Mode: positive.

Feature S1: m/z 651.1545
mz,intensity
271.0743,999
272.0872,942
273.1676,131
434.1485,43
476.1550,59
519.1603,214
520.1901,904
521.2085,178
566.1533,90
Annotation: Ion formula C29H31O17+; adduct and structure open. A better scan would help confirm this. RT = 48.2 min Collision energy 35.

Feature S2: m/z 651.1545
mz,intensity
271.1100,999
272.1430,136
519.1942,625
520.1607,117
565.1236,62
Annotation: Ion formula C29H31O17+; adduct and structure open. A better scan would help confirm this. RT = 48.1 min Collision energy 35.

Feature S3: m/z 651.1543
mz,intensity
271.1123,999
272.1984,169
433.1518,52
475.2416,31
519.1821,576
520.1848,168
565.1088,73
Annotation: Ion formula C29H31O17+; adduct and structure open. A better scan would help confirm this. Confidence 0.98. RT = 48.2 min Collision energy 35.

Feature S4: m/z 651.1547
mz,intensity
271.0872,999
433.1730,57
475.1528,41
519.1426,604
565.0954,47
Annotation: Ion formula C29H31O17+; adduct and structure open. A better scan would help confirm this. Much of the strong signal is not assigned to this ion. RT = 48.3 min Collision energy 35.

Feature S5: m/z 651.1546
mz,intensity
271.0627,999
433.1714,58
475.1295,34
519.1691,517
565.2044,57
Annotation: Ion formula C29H31O17+; adduct and structure open. A better scan would help confirm this. RT = 48.1 min Collision energy 35.

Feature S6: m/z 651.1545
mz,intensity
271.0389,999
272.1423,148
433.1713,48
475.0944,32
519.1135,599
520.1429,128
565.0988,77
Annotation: Neutral losses: C5H8O4 to 519.1135. Ion formula C29H31O17+; adduct and structure open. A better scan would help confirm this. Confidence 0.98. RT = 48.1 min Collision energy 35.

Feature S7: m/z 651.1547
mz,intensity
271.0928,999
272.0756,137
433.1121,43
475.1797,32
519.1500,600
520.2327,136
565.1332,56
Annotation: Ion formula C29H31O17+; adduct and structure open. A better scan would help confirm this. Much of the strong signal is not assigned to this ion. RT = 48.2 min Collision energy 35.

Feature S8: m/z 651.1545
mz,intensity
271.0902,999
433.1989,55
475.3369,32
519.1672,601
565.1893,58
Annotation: Ion formula C29H31O17+; adduct and structure open. A better scan would help confirm this. Much of the strong signal is not assigned to this ion. RT = 48.3 min Collision energy 35.

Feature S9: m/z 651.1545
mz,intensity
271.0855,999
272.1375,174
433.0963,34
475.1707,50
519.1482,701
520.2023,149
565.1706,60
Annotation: Ion formula C29H31O17+; adduct and structure open. A better scan would help confirm this. Much of the strong signal is not assigned to this ion. RT = 48.2 min Collision energy 35.

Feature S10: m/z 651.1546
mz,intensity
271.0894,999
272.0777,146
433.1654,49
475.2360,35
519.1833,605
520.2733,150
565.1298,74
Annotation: Ion formula C29H31O17+; adduct and structure open. A better scan would help confirm this. Much of the strong signal is not assigned to this ion. RT = 48.1 min Collision energy 35.

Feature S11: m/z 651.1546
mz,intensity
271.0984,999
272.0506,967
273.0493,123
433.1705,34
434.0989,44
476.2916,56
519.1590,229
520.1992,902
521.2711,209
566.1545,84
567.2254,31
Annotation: Ion formula C29H31O17+; adduct and structure open. A better scan would help confirm this. RT = 48.2 min Collision energy 35.

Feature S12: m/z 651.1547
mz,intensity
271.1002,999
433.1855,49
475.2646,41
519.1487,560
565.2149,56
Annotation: Ion formula C29H31O17+; adduct and structure open. A better scan would help confirm this. RT = 48.2 min Collision energy 35.

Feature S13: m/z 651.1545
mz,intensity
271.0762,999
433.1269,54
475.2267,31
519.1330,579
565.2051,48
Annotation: Ion formula C29H31O17+; adduct and structure open. A better scan would help confirm this. Confidence 0.98. RT = 48.2 min Collision energy 35.

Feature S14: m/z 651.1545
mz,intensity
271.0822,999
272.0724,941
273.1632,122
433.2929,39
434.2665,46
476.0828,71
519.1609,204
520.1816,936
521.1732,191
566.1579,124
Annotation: Ion formula C29H31O17+; adduct and structure open. A better scan would help confirm this. RT = 48.1 min Collision energy 35.

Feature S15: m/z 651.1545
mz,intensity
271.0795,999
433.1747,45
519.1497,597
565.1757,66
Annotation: Ion formula C29H31O17+; adduct and structure open. A better scan would help confirm this. RT = 48.1 min Collision energy 35.

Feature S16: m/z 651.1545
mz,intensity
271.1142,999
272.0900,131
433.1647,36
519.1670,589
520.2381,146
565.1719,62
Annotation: Ion formula C29H31O17+; adduct and structure open. A better scan would help confirm this. RT = 48.2 min Collision energy 35.

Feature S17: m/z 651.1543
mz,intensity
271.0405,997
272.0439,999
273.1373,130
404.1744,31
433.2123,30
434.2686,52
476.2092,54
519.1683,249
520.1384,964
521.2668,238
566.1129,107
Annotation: Ion formula C29H31O17+; adduct and structure open. A better scan would help confirm this. RT = 48.2 min Collision energy 35.

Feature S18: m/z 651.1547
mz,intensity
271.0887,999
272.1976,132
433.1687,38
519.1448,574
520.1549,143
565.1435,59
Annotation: Ion formula C29H31O17+; adduct and structure open. A better scan would help confirm this. Much of the strong signal is not assigned to this ion. RT = 48.3 min Collision energy 35.

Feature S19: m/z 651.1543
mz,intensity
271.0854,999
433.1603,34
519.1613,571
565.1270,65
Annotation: Ion formula C29H31O17+; adduct and structure open. A better scan would help confirm this. Much of the strong signal is not assigned to this ion. RT = 48.2 min Collision energy 35.

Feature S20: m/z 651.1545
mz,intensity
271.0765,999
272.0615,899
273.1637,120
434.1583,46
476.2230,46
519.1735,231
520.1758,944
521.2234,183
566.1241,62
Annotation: Ion formula C29H31O17+; adduct and structure open. A better scan would help confirm this. Confidence 0.98. RT = 48.2 min Collision energy 35.

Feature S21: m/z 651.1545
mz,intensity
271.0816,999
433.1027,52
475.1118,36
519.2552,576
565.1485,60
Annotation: Ion formula C29H31O17+; adduct and structure open. A better scan would help confirm this. Confidence 0.98. RT = 48.2 min Collision energy 35.

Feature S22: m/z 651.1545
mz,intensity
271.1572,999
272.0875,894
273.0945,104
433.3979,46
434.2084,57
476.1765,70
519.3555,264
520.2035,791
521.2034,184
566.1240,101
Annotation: Ion formula C29H31O17+; adduct and structure open. A better scan would help confirm this. Much of the strong signal is not assigned to this ion. RT = 48.1 min Collision energy 35.

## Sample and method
Listed for the study as a whole: Petroselinum crispum, blank sample
Mass spectrometer: LTQ-FT (Thermo Fisher Scientific)
Sample: organism: Petroselinum crispum; tissue: shoot; treatment: cultivation shelf grown; cultivar: Paramount
Project: LC-MS analysis of parsley
